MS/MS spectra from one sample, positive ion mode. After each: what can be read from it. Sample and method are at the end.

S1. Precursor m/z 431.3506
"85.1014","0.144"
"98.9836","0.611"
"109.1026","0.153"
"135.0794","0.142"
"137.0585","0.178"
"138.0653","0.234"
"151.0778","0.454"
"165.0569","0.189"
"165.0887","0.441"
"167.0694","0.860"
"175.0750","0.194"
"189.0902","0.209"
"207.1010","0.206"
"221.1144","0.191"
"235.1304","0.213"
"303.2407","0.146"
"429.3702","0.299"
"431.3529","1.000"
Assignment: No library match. No confident formula. By mass alone: 138.0653 C6H8N3O+, 85.1014 C6H13+. Retention time: 746 s.

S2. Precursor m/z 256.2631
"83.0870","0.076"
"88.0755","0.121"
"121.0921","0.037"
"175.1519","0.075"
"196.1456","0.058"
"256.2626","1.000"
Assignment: Likely formula C16H33NO ([M+H]+, ion C16H34NO+). Retention time: 734 s.

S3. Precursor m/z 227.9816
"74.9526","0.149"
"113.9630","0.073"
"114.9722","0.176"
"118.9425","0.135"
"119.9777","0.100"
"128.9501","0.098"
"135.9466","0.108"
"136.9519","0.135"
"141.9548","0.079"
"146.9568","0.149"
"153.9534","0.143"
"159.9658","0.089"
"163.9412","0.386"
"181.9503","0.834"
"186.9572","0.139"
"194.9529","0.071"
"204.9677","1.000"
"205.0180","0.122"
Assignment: Reads as inorganic or metal-containing ion. Estimated probability 0.80. Retention time: 685 s.

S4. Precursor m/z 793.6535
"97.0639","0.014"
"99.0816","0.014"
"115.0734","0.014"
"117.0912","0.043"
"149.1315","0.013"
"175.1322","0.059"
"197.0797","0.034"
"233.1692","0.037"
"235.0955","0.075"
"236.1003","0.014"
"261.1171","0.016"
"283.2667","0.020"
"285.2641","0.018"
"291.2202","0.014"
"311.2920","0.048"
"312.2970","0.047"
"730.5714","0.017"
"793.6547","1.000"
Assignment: Tentative composition C48H89O8+. Retention time: 752 s.

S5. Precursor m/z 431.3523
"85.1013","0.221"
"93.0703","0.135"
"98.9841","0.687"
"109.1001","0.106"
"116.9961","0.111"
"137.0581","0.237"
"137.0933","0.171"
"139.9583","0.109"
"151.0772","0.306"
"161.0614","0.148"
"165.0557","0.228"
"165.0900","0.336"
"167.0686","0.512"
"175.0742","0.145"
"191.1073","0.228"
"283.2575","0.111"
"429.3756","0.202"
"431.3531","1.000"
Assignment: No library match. No confident formula. By mass alone: 109.1001 C8H13+, 85.1013 C6H13+. Retention time: 746 s.

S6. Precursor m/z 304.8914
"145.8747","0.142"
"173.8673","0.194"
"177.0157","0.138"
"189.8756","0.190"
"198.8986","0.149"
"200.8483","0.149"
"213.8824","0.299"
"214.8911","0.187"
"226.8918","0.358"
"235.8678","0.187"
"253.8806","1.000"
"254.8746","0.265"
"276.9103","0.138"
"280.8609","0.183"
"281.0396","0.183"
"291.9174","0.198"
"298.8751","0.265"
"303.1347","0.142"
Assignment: Reads as inorganic or metal-containing ion. Estimated probability 0.65. Retention time: 683 s.

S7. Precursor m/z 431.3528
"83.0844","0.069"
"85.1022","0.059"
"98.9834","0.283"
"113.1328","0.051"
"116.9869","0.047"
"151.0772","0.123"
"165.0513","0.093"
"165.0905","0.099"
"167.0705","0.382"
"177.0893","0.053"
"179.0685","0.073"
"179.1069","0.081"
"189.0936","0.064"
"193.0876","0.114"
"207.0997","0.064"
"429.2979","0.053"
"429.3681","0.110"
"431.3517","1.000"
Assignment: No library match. No confident formula. By mass alone: 165.0905 C10H13O2+. Retention time: 747 s.

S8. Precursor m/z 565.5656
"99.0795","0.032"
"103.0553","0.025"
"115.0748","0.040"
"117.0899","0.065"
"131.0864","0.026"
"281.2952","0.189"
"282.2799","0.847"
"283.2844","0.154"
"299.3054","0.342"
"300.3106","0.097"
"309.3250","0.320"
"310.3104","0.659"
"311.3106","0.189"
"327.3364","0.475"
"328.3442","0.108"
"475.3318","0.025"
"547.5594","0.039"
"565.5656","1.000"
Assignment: Composition C36H73N2O2+; not identified further. Estimated probability 1.00. Retention time: 753 s.
Assigned peaks: m/z 115.0748 C6H11O2+ | m/z 117.0899 C6H13O2+ | m/z 299.3054 C18H39N2O+ | m/z 309.3250 C20H41N2+ | m/z 310.3104 C20H40NO+ | m/z 327.3364 C20H43N2O+ | m/z 565.5656 C36H73N2O2+ (precursor)

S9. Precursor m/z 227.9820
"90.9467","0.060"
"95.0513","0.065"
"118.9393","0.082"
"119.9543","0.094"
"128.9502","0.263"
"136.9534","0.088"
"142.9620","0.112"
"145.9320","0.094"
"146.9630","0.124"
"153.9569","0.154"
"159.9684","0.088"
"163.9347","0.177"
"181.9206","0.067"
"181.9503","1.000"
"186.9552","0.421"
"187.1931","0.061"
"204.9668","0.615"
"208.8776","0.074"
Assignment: Reads as inorganic or metal-containing ion. Estimated probability 0.80. Retention time: 683 s.

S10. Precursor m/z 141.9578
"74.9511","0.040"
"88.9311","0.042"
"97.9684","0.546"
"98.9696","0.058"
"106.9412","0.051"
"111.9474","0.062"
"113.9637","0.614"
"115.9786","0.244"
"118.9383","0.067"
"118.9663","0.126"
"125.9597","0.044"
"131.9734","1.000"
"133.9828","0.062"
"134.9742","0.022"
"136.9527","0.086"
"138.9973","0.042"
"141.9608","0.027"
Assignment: Reads as inorganic or metal-containing ion. Estimated probability 0.80. Retention time: 683 s.

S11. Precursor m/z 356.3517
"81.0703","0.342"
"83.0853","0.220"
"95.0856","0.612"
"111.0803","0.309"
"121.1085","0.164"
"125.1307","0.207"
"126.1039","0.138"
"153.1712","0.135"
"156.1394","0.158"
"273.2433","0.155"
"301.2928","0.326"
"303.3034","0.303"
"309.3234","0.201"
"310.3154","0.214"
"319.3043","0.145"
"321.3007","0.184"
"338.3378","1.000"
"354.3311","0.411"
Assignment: Tentative composition C22H46NO2+. Retention time: 732 s.

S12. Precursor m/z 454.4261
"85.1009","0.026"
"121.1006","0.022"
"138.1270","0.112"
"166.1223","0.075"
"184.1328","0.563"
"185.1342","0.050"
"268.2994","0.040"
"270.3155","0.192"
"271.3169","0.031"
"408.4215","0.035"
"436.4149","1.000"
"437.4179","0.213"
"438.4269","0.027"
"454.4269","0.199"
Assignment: [M+H]+ of C28H55NO3; a weak lead is 10-(octadecylamino)-10-oxodecanoic acid, CCCCCCCCCCCCCCCCCCNC(=O)CCCCCCCCC(=O)O or something close to it. Likely class: Fatty Acyls. Estimated probability 0.67. Retention time: 751 s.
Assigned peaks: m/z 138.1270 C9H16N+ | m/z 166.1223 C10H16NO+ | m/z 184.1328 C10H18NO2+ | m/z 270.3155 C18H40N+ | m/z 436.4149 C28H54NO2+ | m/z 454.4269 C28H56NO3+ (precursor)
Ranked candidates for C28H55NO3 [M+H]+: 0.67 10-(octadecylamino)-10-oxodecanoic acid, CCCCCCCCCCCCCCCCCCNC(=O)CCCCCCCCC(=O)O | 0.33 not listed

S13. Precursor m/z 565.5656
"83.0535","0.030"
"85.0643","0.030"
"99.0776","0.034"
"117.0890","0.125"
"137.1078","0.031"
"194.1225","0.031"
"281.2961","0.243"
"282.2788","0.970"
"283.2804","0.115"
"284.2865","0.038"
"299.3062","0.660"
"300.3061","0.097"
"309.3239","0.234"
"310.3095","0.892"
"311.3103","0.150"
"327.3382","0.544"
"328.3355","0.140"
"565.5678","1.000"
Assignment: Tentative composition C36H73N2O2+. The call may need more than this one scan. Retention time: 754 s.

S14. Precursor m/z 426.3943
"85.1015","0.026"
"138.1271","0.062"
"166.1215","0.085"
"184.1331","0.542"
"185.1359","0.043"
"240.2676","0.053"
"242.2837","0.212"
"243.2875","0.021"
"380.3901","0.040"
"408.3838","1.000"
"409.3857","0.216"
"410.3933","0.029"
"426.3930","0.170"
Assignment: Likely formula C26H51NO3 ([M+H]+, ion C26H52NO3+). Retention time: 740 s.

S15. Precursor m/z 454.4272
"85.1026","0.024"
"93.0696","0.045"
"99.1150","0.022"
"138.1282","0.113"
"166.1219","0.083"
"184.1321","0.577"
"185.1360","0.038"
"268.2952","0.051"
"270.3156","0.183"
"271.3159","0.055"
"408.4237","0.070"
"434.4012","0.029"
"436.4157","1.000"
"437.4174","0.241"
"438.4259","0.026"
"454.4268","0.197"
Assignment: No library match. No confident formula. Neutral losses: H2O to 436.4157. By mass alone: 166.1219 C10H16NO+. Retention time: 750 s.

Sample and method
Sample origin: Homo sapiens
Mass spectrometer: maXis
Preparation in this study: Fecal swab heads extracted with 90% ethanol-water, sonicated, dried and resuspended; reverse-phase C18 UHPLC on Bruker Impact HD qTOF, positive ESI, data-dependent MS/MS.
Material: feces (swab extract)
Extract: 90% ethanol-water
Study: AMG Veg 500 09222016
